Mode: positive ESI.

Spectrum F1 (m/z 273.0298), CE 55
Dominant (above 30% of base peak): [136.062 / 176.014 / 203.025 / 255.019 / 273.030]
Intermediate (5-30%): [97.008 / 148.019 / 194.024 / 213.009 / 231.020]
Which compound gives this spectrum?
Losses from the precursor: H2O to 255.019, C2H2O to 231.020. RT = 1.4 min

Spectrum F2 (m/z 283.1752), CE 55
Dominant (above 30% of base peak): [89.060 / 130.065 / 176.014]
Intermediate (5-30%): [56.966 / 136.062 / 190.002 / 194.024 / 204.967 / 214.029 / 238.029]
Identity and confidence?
Low-mass fragments fit 89.060 C4H9O2+. Often a marker: 89.060 (polyethylene glycol unit); isomers are possible. RT = 1.4 min

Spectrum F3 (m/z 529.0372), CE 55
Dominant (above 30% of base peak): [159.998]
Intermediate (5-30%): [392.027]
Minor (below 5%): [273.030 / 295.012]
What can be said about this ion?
Ranked ion formulas (unconfirmed): C23H17N2O9S2+ (88% of fragment height). RT = 1.5 min

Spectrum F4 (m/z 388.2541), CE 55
Dominant (above 30% of base peak): [89.060 [C4H9O2+]]
Intermediate (5-30%): [70.066 / 133.086 [C6H13O3+] / 159.998 / 176.014 / 203.024 / 263.988 / 270.031 / 273.030 / 304.874]
Best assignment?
Likely Octaethylene glycol, OCCOCCOCCOCCOCCOCCOCCOCCO (C16H34O9, [M+NH4]+). RT = 1.3 min.
Possible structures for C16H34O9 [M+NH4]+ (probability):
Octaethylene glycol, OCCOCCOCCOCCOCCOCCOCCOCCO: 83%
not listed: 17%

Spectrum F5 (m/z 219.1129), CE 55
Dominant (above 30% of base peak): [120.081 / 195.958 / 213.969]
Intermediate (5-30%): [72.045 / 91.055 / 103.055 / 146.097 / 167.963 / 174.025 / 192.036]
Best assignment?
C12H15N2O2+; most likely C12H14N2O2 as [M+H]+. No structure assigned. Much of the strong signal is not assigned to this ion. The spectrum may be mixed. RT = 1.4 min

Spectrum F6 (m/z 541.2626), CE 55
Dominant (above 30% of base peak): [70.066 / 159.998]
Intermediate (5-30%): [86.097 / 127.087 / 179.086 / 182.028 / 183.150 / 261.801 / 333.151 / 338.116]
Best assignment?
Low-mass fragments fit 127.087 C6H11N2O+, 86.097 C5H12N+, 70.066 C4H8N+. Often a marker: 86.097 (leucine or isoleucine immonium), 70.066 (proline immonium); isomers are possible. RT = 1.4 min

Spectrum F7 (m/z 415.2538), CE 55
Dominant (above 30% of base peak): [89.060 [C4H9O2+]]
Intermediate (5-30%): [56.966 / 70.066 / 133.086 [C6H13O3+] / 159.998 / 176.014 / 241.040 / 304.870 / 354.133 / 381.661]
Which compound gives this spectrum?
Likely Nonaethylene glycol, OCCOCCOCCOCCOCCOCCOCCOCCOCCO (C18H38O10, [M+H]+). RT = 1.4 min.
Possible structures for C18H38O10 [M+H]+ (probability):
Nonaethylene glycol, OCCOCCOCCOCCOCCOCCOCCOCCOCCO: 77%
COCOCOCCCOCOCCCOCOCCCOCCOCCO: 4%
OCCOCCOCCOCC(COCCO)COCCOCCOCCO: 3%
not listed: 16%

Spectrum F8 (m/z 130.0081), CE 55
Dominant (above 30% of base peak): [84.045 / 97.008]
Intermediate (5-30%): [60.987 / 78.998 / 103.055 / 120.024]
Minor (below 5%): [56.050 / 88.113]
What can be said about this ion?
Probably not a sample metabolite as such: aluminium adduct ion, AlC3H5NO3+. RT = 1.4 min

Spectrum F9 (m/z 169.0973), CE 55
Dominant (above 30% of base peak): [70.066 [C4H8N+ pyrrolinium (proline/pyrrolidine immonium)] / 98.061 [C5H8NO+ (loss of C3H5NO)] / 169.097 [C8H13N2O2+ precursor]]
Intermediate (5-30%): [72.045 [C3H6NO+ (loss of C5H7NO)] / 96.081 [C6H10N+ (loss of C2H3NO2)] / 141.102 [C7H13N2O+ (loss of CO)]]
Best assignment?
Likely Cyclo(-Ala-Pro), CC1N=C(O)C2CCCN2C1=O (C8H12N2O2, [M+H]+). Class: Carboxylic acids and derivatives. RT = 1.4 min.
Possible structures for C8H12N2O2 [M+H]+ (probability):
Cyclo(-Ala-Pro), CC1N=C(O)C2CCCN2C1=O: 71%
not listed: 29%

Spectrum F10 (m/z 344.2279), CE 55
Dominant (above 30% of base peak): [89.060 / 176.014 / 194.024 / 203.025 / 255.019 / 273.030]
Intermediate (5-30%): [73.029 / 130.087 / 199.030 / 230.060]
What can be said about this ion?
Best ion formula, uncertain: C14H34NO8+. Another ion of the same compound would help confirm this. RT = 1.5 min

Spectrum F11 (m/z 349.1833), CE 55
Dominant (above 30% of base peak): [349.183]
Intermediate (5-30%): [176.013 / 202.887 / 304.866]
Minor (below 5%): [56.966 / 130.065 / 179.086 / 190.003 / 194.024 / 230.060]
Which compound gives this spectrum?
Best ion formula, uncertain: C14H30NaO8+. Another ion of the same compound would help confirm this. RT = 1.5 min

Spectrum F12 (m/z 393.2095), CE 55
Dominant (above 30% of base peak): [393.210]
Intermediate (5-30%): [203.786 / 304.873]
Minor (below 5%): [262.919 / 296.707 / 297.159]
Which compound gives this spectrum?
Best ion formula, uncertain: C16H34NaO9+. Another ion of the same compound would help confirm this. RT = 1.5 min

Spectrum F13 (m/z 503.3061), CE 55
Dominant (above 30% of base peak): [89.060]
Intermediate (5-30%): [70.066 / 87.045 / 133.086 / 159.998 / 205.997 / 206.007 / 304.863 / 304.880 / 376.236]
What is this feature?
Low-mass fragments fit 133.086 C6H13O3+, 89.060 C4H9O2+, 87.045 C4H7O2+, 70.066 C4H8N+. Often a marker: 89.060 (polyethylene glycol unit); isomers are possible. RT = 1.4 min

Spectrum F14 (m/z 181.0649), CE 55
Dominant (above 30% of base peak): [152.062 [C12H8+•] / 153.070 [C12H9+ (loss of CO)] / 181.065 [C13H9O+ precursor]]
Minor (below 5%): [70.066 / 125.071 / 154.073 / 169.065]
Identity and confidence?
C13H9O+; most likely C13H8O as [M+H]+. No structure assigned. RT = 1.4 min.
Possible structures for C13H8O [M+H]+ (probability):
Fluorenone, O=C1c2ccccc2-c2ccccc21: 42%
Phenalen-1-one, O=C1C=Cc2cccc3cccc1c23: 6%
not listed: 52%

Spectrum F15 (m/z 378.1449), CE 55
Dominant (above 30% of base peak): [110.072 [C5H8N3+] / 178.078 [C14H10+•] / 179.086 [C14H11+ (loss of C7H9N3O4)]]
Intermediate (5-30%): [70.066 [C4H8N+] / 136.076 [C8H10NO+] / 156.077 [C6H10N3O2+] / 180.089]
Minor (below 5%): [72.081]
Best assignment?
[M+H]+ of C21H19N3O4; a weak lead is O=C(NC(Cc1cnc[nH]1)C(=O)O)OCC1c2ccccc2-c2ccccc21 or something close to it. RT = 1.4 min.
Possible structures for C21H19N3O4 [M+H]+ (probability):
O=C(NC(Cc1cnc[nH]1)C(=O)O)OCC1c2ccccc2-c2ccccc21: 35%
NC(Cc1cnc[nH]1)(C(=O)O)C(=O)OCC1c2ccccc2-c2ccccc21: 4%
O=C(NC(Cc1ccn[nH]1)C(=O)O)OCC1c2ccccc2-c2ccccc21: 4%
O=C(NC(Cn1cccn1)C(=O)O)OCC1c2ccccc2-c2ccccc21: 3%
not listed: 54%

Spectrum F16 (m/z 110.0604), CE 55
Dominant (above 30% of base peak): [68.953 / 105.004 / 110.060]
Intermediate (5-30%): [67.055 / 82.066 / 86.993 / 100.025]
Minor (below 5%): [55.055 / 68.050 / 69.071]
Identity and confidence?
Best ion formula, uncertain: C6H8NO+. A better scan would help confirm this. Much of the strong signal is not assigned to this ion. The spectrum may be mixed. RT = 1.4 min

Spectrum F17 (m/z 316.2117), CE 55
Dominant (above 30% of base peak): [102.092 [C5H12NO+] / 159.065 [C7H11O4+ (loss of C9H19NO)]]
Intermediate (5-30%): [81.071 [C6H9+] / 84.081 [C5H10N+] / 99.045 [C5H7O2+] / 115.039 [C5H7O3+] / 123.117 [C9H15+ (loss of C7H15NO5)] / 176.014 / 202.082 / 216.123 [C10H18NO4+ (loss of C6H12O)]]
What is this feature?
C16H30NO5+; most likely C16H29NO5 as [M+H]+. No structure assigned. A better scan would help confirm this. RT = 1.5 min.
Possible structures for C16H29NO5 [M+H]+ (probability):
COC(=O)CCC(=O)OCCN1C(C)(C)CC(O)CC1(C)C: 36%
C=C(CC(=O)OC)OOCCN1C(C)(C)CC(O)CC1(C)C: 9%
not listed: 55%

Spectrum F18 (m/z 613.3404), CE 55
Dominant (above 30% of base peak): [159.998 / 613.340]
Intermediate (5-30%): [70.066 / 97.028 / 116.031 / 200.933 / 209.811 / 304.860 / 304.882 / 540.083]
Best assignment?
Low-mass fragments fit 97.028 C5H5O2+, 70.066 C4H8N+. Often a marker: 70.066 (proline immonium); isomers are possible. RT = 1.3 min

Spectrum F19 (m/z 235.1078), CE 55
Dominant (above 30% of base peak): [107.050 [C7H7O+ (loss of C5H8N2O2)] / 110.072 / 120.081 [C8H10N+ (loss of C4H5NO3)]]
Intermediate (5-30%): [56.966 / 60.045 [C2H6NO+ (loss of C10H9NO2)] / 70.066 [C4H8N+ (loss of C8H7NO3)] / 91.055 [C7H7+ (loss of C5H8N2O3)] / 136.076 [C8H10NO+ (loss of C4H5NO2)] / 174.985 / 190.003]
Annotation?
Best ion formula, uncertain: C12H15N2O3+. RT = 1.5 min.
Possible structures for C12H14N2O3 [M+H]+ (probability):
CYCLO(-PHE-SER), O=C1NC(Cc2ccccc2)C(=O)NC1CO: 20%
cyclo(L-Tyr-Ala), CC1NC(=O)C(Cc2ccc(O)cc2)NC1=O: 3%
not listed: 77%

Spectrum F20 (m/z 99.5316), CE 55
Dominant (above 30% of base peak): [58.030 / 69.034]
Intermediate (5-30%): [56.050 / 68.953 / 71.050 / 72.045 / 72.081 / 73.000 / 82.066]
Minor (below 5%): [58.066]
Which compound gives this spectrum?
No confident match or formula. The spectrum may be mixed. RT = 1.5 min

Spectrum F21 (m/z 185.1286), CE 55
Dominant (above 30% of base peak): [70.066 [C4H8N+ (loss of C5H9NO2)] / 72.045 [C3H6NO+ (loss of C6H11NO)] / 86.097 [C5H12N+ (loss of C4H5NO2)] / 97.008 / 112.112 [C7H14N+ (loss of C2H3NO2)] / 114.092 [C6H12NO+ (loss of C3H5NO)] / 176.014]
Intermediate (5-30%): [60.045 [C2H6NO+ (loss of C7H11NO)] / 86.061 [C4H8NO+ (loss of C5H9NO)] / 140.107 [C8H14NO+ (loss of CH3NO)]]
Identity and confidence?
Best ion formula, uncertain: C9H17N2O2+. Class: Carboxylic acids and derivatives. RT = 1.5 min

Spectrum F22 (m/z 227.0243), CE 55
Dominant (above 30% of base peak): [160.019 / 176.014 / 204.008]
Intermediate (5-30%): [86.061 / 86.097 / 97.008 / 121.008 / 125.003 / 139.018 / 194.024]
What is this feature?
No confident match or formula. RT = 1.4 min

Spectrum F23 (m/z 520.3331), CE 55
Dominant (above 30% of base peak): [89.060 [C4H9O2+]]
Intermediate (5-30%): [70.066 / 87.045 [C4H7O2+] / 133.086 [C6H13O3+] / 159.998 / 176.013 / 322.859]
Minor (below 5%): [73.066 [C4H9O+] / 130.065 / 172.859]
What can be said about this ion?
Likely undecaethylene glycol, OCCOCCOCCOCCOCCOCCOCCOCCOCCOCCOCCO (C22H46O12, [M+NH4]+). Class: Organooxygen compounds. RT = 1.3 min.
Possible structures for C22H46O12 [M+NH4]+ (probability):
undecaethylene glycol, OCCOCCOCCOCCOCCOCCOCCOCCOCCOCCOCCO: 78%
CCOC(O)COCCOCCOCCOCCOCCOCCOCCOCCOCCO: 3%
not listed: 19%

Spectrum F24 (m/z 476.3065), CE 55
Dominant (above 30% of base peak): [72.081 / 89.060 [C4H9O2+] / 136.076]
Intermediate (5-30%): [70.066 / 87.045 [C4H7O2+] / 91.055 [C7H7+] / 116.071 / 119.049 [C8H7O+] / 133.086 [C6H13O3+] / 171.149]
Best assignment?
Best ion formula, uncertain: C20H46NO11+. This spectrum alone may not be enough to confirm it. RT = 1.5 min

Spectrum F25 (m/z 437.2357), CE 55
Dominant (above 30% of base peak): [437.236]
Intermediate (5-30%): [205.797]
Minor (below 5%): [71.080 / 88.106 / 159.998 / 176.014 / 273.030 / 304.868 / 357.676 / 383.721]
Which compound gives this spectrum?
Best ion formula, uncertain: C18H38NaO10+. Another ion of the same compound would help confirm this. RT = 1.5 min

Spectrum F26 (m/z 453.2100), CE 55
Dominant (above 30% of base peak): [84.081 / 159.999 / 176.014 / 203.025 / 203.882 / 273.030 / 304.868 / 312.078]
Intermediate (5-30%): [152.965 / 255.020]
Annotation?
Low-mass fragments fit 84.081 C5H10N+. Often a marker: 84.081 (lysine or pipecolate immonium); isomers are possible. RT = 1.4 min

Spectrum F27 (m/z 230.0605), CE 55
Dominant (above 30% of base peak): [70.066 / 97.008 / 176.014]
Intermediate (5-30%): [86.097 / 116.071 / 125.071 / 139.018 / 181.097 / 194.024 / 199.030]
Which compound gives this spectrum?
Low-mass fragments fit 125.071 C6H9N2O+, 116.071 C5H10NO2+, 70.066 C4H8N+. Often a marker: 70.066 (proline immonium); isomers are possible. RT = 1.4 min

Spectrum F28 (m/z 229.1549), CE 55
Dominant (above 30% of base peak): [70.066 [C4H8N+ (loss of C7H13NO3)] / 86.097 [C5H12N+ (loss of C6H9NO3)] / 97.008 / 116.071 [C5H10NO2+ (loss of C6H11NO)] / 125.071 [C6H9N2O+ (loss of C5H12O2)] / 176.014 / 181.097 [C9H13N2O2+ (loss of C2H8O)]]
Intermediate (5-30%): [113.108 [C6H13N2+ (loss of C5H8O3)] / 141.102 [C7H13N2O+ (loss of C4H8O2)] / 194.024]
Which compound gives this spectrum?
Composition C11H21N2O3+; not identified further. Class: Carboxylic acids and derivatives. A better scan would help confirm this. The spectrum may be mixed. RT = 1.4 min

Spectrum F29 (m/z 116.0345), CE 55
Dominant (above 30% of base peak): [55.019 [C3H3O+ (loss of CH3NO2)] / 56.014 [C2H2NO+ (loss of C2H4O2)] / 60.009 [CH2NO2+ (loss of C3H4O)] / 70.030 [C3H4NO+ (loss of CH2O2)] / 70.066 / 88.040 [C3H6NO2+ (loss of CO)] / 116.035 [C4H6NO3+ precursor]]
Intermediate (5-30%): [54.035 [C3H4N+ (loss of CH2O3)]]
Minor (below 5%): [60.045 [C2H6NO+ (loss of C2O2)] / 97.008]
What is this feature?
C4H6NO3+; most likely C4H5NO3 as [M+H]+. No structure assigned. RT = 1.3 min.
Possible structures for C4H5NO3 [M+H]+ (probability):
N-Hydroxysuccinimide, O=C1CCC(=O)N1O: 26%
not listed: 74%

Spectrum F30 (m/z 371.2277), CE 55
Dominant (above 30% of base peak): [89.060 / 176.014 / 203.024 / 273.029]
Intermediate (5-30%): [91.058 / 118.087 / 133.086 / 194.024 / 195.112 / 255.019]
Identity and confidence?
[M+H]+ of C16H34O9; best candidate, uncertain: Octaethylene glycol, OCCOCCOCCOCCOCCOCCOCCOCCO. Much of the strong signal is not assigned to this ion. RT = 1.5 min

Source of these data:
Sample origin: Bacteroides thetaiotaomicron
Mass spectrometer: Thermo Q-Exactive HF
Study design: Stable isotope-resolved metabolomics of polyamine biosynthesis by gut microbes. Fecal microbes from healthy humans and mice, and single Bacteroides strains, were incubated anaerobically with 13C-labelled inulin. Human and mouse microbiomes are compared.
This injection: treatment: 13C-labelled inulin tracer; method: Fmoc-derivatization-LC-HRMS; material: microbial cells; strain: ATCC 29148; time: 24 h
Dataset: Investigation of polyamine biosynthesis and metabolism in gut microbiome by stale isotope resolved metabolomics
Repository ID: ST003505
